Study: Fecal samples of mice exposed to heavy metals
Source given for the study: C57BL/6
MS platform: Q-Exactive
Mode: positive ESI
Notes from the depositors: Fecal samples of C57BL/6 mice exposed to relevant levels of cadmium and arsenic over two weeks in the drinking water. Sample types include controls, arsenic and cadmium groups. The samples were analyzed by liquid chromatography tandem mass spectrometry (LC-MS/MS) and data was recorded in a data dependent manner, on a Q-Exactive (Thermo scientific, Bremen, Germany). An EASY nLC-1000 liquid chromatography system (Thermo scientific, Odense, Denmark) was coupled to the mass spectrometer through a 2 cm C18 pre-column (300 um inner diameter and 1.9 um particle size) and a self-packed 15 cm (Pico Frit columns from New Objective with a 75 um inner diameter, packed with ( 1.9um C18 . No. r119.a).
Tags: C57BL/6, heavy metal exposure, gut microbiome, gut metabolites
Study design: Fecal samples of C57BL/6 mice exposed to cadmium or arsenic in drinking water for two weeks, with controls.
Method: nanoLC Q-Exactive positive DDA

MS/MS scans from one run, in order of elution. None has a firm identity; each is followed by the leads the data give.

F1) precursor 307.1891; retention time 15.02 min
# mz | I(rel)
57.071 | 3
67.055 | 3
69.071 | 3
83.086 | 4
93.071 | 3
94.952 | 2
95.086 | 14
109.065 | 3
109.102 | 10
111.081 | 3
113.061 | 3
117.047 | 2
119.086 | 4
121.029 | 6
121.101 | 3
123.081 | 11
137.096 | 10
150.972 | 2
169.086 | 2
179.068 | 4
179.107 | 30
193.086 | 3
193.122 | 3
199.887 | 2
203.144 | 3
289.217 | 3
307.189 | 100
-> Best ion formula, uncertain: C16H28NaO4+.
Annotated peaks: 57.071 = C4H9+ | 67.055 = C5H7+ | 69.071 = C5H9+ | 83.086 = C6H11+ | 93.071 = C7H9+ | 95.086 = C7H11+ | 109.065 = C7H9O+ | 109.102 = C8H13+ | 111.081 = C7H11O+ | 113.061 = C6H9O2+ | 119.086 = C9H11+ | 121.029 = C7H5O2+ | 121.101 = C9H13+ | 137.096 = C9H13O+ | 179.107 = C11H15O2+ | 193.086 = C9H14NaO3+ | 203.144 = C14H19O+ | 307.189 = C16H28NaO4+ precursor

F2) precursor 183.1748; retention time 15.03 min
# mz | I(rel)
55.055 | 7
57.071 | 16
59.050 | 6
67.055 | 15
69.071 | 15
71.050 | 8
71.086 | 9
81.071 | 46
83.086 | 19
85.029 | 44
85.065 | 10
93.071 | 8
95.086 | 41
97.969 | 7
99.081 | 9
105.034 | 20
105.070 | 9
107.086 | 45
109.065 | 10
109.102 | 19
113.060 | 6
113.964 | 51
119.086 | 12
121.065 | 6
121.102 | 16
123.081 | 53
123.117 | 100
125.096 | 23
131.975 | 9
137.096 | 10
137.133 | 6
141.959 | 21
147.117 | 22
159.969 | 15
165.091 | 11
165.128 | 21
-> Ion C12H23O+, likely [M+H]+ of C12H22O; structure open.

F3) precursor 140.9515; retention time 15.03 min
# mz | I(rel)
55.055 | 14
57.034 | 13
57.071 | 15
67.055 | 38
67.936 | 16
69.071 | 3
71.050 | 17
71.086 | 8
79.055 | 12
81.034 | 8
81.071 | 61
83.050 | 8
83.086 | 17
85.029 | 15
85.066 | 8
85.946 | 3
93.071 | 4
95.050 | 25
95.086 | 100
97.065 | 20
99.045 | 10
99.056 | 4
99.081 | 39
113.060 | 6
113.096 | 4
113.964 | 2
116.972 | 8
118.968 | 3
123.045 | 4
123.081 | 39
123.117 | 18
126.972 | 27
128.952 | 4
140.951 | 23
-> Not annotated.

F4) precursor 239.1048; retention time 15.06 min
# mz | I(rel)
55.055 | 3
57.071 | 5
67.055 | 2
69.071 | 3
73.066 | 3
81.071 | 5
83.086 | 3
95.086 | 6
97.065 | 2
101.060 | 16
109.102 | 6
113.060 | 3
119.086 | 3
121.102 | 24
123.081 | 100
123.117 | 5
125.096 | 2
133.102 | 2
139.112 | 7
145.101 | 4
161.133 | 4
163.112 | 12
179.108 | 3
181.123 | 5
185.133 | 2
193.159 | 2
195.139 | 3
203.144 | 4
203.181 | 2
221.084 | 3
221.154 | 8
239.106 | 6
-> Low-mass fragments fit 121.102 C9H13+, 109.102 C8H13+, 101.060 C5H9O2+, 95.086 C7H11+, 81.071 C6H9+. Candidate ion formulas, none certain: C9H20O5P+, score 0.48.

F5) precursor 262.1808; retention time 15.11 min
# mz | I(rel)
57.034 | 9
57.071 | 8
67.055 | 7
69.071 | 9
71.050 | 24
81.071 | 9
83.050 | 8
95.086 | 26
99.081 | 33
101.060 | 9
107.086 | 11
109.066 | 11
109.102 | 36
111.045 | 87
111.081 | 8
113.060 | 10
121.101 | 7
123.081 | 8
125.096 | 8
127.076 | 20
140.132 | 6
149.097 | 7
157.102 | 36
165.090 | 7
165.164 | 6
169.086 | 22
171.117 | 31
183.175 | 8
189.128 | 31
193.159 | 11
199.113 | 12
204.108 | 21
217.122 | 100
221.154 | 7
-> Best ion formula, uncertain: C16H24NO2+.
Annotated peaks: 57.034 = C3H5O+ | 57.071 = C4H9+ | 67.055 = C5H7+ | 69.071 = C5H9+ | 71.050 = C4H7O+ | 81.071 = C6H9+ | 83.050 = C5H7O+ | 95.086 = C7H11+ | 99.081 = C6H11O+ | 101.060 = C5H9O2+ | 107.086 = C8H11+ | 109.066 = C7H9O+ | 109.102 = C8H13+ | 111.045 = C6H7O2+ | 111.081 = C7H11O+ | 113.060 = C6H9O2+ | 121.101 = C9H13+ | 125.096 = C8H13O+ | 127.076 = C7H11O2+ | 149.097 = C10H13O+ | 157.102 = C12H13+ | 165.164 = C12H21+ (loss of C4H3NO2) | 189.128 = C13H17O+ (loss of C3H7NO) | 193.159 = C13H21O+ (loss of C3H3NO) | 199.113 = C14H15O+ (loss of C2H9NO) | 221.154 = C14H21O2+ (loss of C2H3N)

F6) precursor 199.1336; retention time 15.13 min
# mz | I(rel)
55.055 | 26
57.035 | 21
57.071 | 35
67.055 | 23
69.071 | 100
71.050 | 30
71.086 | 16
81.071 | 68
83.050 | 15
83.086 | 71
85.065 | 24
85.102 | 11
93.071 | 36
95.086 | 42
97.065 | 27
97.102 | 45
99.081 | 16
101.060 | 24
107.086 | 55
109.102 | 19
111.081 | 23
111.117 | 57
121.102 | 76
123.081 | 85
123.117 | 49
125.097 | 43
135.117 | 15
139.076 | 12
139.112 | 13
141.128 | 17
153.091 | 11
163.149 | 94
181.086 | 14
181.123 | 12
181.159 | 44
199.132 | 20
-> Ion C11H19O3+, likely [M+H]+ of C11H18O3; structure open.
Annotated peaks: 55.055 = C4H7+ | 57.035 = C3H5O+ | 57.071 = C4H9+ | 67.055 = C5H7+ | 69.071 = C5H9+ | 71.050 = C4H7O+ | 71.086 = C5H11+ | 81.071 = C6H9+ | 83.050 = C5H7O+ | 83.086 = C6H11+ | 85.065 = C5H9O+ | 85.102 = C6H13+ | 93.071 = C7H9+ | 95.086 = C7H11+ | 97.065 = C6H9O+ | 97.102 = C7H13+ | 99.081 = C6H11O+ | 101.060 = C5H9O2+ (loss of C6H10O) | 107.086 = C8H11+ (loss of C3H8O3) | 109.102 = C8H13+ (loss of C3H6O3) | 111.081 = C7H11O+ (loss of C4H8O2) | 111.117 = C8H15+ (loss of C3H4O3) | 121.102 = C9H13+ (loss of C2H6O3) | 123.117 = C9H15+ (loss of C2H4O3) | 125.097 = C8H13O+ (loss of C3H6O2) | 135.117 = C10H15+ (loss of CH2O2 + H2O) | 139.076 = C8H11O2+ (loss of C3H8O) | 139.112 = C9H15O+ (loss of C2H4O2) | 141.128 = C9H17O+ (loss of C2H2O2) | 153.091 = C9H13O2+ (loss of C2H6O) | 181.123 = C11H17O2+ (loss of H2O) | 199.132 = C11H19O3+ precursor

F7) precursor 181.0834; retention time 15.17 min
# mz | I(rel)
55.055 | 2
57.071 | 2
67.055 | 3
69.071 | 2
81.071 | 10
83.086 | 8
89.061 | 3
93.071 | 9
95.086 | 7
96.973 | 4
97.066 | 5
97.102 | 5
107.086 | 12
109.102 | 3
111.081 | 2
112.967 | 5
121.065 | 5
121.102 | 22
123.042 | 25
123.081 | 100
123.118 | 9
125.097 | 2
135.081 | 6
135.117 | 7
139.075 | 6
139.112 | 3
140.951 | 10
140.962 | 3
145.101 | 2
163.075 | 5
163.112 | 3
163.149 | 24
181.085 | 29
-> Best ion formula, uncertain: C8H14NaO3+. The call may need more than this one scan.
Annotated peaks: 81.071 = C6H9+ | 83.086 = C6H11+ (loss of C2H3NaO3) | 93.071 = C7H9+ (loss of CH5NaO3) | 95.086 = C7H11+ (loss of CH3NaO3) | 97.066 = C6H9O+ (loss of C2H5NaO2) | 97.102 = C7H13+ (loss of CHNaO3) | 107.086 = C8H11+ (loss of H3NaO3) | 121.065 = C8H9O+ (loss of H5NaO2) | 123.042 = C5H8NaO2+ (loss of C3H6O) | 139.075 = C8H11O2+ (loss of H3NaO) | 181.085 = C8H14NaO3+ precursor

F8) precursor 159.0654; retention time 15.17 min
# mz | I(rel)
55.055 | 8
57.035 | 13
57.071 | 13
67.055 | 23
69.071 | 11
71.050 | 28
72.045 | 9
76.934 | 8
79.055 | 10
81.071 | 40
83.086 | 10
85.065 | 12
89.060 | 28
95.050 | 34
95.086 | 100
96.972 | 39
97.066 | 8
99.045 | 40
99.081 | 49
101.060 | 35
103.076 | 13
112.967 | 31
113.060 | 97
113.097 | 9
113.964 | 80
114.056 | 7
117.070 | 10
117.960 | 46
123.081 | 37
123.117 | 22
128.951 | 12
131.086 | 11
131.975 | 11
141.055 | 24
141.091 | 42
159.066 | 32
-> Ion C7H11O4+, likely [M+H]+ of C7H10O4; structure open.
Annotated peaks: 55.055 = C4H7+ | 57.035 = C3H5O+ | 57.071 = C4H9+ | 67.055 = C5H7+ (loss of C2H4O4) | 69.071 = C5H9+ (loss of C2H2O4) | 71.050 = C4H7O+ (loss of C3H4O3) | 79.055 = C6H7+ (loss of CH4O4) | 81.071 = C6H9+ (loss of CH2O4) | 85.065 = C5H9O+ (loss of C2H2O3) | 89.060 = C4H9O2+ (loss of C3H2O2) | 95.050 = C6H7O+ (loss of CH2O2 + H2O) | 97.066 = C6H9O+ (loss of CH2O3) | 99.045 = C5H7O2+ (loss of C2H4O2) | 101.060 = C5H9O2+ (loss of C2H2O2) | 103.076 = C5H11O2+ (loss of C2O2) | 113.060 = C6H9O2+ (loss of CH2O2) | 141.055 = C7H9O3+ (loss of H2O) | 159.066 = C7H11O4+ precursor

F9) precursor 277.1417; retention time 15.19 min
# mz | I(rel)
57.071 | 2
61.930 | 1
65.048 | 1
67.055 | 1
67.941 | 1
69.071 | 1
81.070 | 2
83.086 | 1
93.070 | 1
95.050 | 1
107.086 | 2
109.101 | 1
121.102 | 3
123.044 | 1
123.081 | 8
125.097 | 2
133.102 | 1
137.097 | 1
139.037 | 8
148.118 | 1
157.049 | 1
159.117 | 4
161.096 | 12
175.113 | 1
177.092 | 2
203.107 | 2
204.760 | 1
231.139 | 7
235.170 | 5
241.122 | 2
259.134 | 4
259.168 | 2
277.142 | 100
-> Best ion formula, uncertain: C14H22NaO4+.
Annotated peaks: 57.071 = C4H9+ | 67.055 = C5H7+ | 69.071 = C5H9+ | 81.070 = C6H9+ | 83.086 = C6H11+ | 93.070 = C7H9+ | 95.050 = C6H7O+ | 107.086 = C8H11+ | 109.101 = C8H13+ | 121.102 = C9H13+ | 125.097 = C8H13O+ | 133.102 = C10H13+ | 137.097 = C9H13O+ | 139.037 = C5H8NaO3+ | 157.049 = C5H10NaO4+ | 159.117 = C12H15+ | 161.096 = C11H13O+ | 175.113 = C12H15O+ | 177.092 = C11H13O2+ | 203.107 = C13H15O2+ (loss of CH7NaO2) | 277.142 = C14H22NaO4+ precursor

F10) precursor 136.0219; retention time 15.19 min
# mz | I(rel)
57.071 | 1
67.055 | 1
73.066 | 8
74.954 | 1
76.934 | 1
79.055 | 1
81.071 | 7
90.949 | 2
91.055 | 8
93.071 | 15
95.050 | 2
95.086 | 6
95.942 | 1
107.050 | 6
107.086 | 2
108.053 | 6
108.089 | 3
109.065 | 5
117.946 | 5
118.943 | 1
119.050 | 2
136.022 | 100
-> Unknown.

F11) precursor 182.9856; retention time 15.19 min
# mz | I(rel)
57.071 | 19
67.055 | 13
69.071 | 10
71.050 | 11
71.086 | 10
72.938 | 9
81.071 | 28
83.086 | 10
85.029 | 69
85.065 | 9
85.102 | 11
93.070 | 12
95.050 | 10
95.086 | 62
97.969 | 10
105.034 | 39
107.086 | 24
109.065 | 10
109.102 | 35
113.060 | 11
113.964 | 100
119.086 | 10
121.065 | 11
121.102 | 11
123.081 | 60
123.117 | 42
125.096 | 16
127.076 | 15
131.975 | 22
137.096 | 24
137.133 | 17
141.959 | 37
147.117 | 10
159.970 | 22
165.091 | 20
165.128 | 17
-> Unknown.

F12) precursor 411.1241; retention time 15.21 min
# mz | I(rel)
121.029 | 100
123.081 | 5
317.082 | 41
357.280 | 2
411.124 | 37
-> Ion C26H19O5+, likely [M+H]+ of C26H18O5; structure open. Likely class: Benzene and substituted derivatives.
Candidates for C26H18O5 [M+H]+, with the chance of each: O=C(c1ccc(O)cc1)c1ccc(Oc2ccc(C(=O)c3ccc(O)cc3)cc2)cc1: 0.12 | O=C(c1ccc(Oc2ccc(C(=O)c3cccc(O)c3)cc2)cc1)c1cccc(O)c1: 0.08 | O=C(c1ccc(Oc2ccc(C(=O)c3ccccc3O)cc2)cc1)c1ccccc1O: 0.03 | not listed: 0.77
Annotated peaks: 121.029 = C7H5O2+ | 317.082 = C20H13O4+ (loss of C6H6O) | 411.124 = C26H19O5+ precursor

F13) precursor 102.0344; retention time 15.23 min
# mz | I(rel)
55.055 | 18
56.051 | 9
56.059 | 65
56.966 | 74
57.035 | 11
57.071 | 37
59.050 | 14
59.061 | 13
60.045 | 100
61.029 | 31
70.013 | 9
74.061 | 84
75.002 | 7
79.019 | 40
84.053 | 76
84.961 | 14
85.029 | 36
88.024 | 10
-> Unassigned.

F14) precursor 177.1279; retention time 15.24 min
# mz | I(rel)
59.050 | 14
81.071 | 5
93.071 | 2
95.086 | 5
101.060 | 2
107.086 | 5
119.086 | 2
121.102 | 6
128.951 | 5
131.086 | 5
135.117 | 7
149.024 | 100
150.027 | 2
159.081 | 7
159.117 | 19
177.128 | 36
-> Composition C12H17O+; not identified further. A better scan would help confirm this. Some main peaks are unassigned, so the spectrum may be mixed.

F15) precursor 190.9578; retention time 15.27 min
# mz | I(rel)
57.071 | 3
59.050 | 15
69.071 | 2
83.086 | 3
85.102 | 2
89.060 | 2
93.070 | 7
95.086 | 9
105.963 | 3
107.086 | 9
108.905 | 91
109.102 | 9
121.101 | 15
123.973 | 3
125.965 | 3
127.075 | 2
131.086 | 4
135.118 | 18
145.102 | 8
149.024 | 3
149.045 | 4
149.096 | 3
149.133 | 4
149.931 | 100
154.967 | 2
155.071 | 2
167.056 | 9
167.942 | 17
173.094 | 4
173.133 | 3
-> No annotation.

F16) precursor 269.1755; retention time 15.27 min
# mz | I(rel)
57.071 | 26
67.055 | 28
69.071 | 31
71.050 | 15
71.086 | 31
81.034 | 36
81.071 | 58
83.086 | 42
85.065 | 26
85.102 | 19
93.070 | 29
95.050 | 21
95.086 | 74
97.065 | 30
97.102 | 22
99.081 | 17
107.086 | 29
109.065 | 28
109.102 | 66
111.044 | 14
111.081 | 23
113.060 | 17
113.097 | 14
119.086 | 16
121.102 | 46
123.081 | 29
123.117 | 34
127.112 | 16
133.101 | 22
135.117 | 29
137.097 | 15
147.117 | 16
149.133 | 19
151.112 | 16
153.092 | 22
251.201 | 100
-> Composition C15H25O4+; not identified further.
Annotated peaks: 57.071 = C4H9+ | 67.055 = C5H7+ | 69.071 = C5H9+ | 71.050 = C4H7O+ | 71.086 = C5H11+ | 81.034 = C5H5O+ | 81.071 = C6H9+ | 83.086 = C6H11+ | 85.065 = C5H9O+ | 85.102 = C6H13+ | 93.070 = C7H9+ | 95.050 = C6H7O+ | 95.086 = C7H11+ | 97.065 = C6H9O+ | 97.102 = C7H13+ | 99.081 = C6H11O+ | 107.086 = C8H11+ | 109.065 = C7H9O+ | 109.102 = C8H13+ | 111.044 = C6H7O2+ | 111.081 = C7H11O+ | 113.060 = C6H9O2+ | 113.097 = C7H13O+ | 119.086 = C9H11+ | 121.102 = C9H13+ | 123.117 = C9H15+ | 127.112 = C8H15O+ | 133.101 = C10H13+ | 135.117 = C10H15+ | 137.097 = C9H13O+ | 147.117 = C11H15+ | 149.133 = C11H17+ | 151.112 = C10H15O+ | 153.092 = C9H13O2+
